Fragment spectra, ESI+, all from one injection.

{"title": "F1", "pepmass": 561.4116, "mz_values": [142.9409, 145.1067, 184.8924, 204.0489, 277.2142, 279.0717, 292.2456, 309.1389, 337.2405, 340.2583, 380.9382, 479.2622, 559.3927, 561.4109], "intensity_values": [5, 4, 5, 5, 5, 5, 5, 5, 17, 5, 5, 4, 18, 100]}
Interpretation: Tentative composition C32H58NaO6+. A better scan would help confirm this. Observed at 320 s.

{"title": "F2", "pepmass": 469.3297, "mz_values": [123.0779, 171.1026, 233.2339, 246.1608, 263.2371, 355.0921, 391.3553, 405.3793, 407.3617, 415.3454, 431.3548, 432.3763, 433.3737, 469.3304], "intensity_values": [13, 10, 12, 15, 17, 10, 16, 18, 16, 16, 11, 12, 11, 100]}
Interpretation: Tentative composition C28H46NaO4+. Another ion of the same compound would help confirm this. Observed at 321 s.

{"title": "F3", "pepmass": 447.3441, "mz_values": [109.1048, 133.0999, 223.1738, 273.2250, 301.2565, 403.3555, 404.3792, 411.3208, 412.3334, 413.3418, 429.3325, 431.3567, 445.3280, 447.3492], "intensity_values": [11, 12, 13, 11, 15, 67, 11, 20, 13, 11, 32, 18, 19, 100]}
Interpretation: The ion is C28H47O4+. A better scan would help confirm this. Observed at 322 s.

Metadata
Source: Homo sapiens
Acquired on: maXis
Preparation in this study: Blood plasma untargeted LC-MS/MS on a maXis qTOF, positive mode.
Time: 030 min after dosing
Method: LC-MS/MS positive mode maXis
Material: blood plasma
Treatment: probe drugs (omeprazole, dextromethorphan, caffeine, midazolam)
Clinical group: before antibiotics
Data set: INN - Drug Metabolism Blood
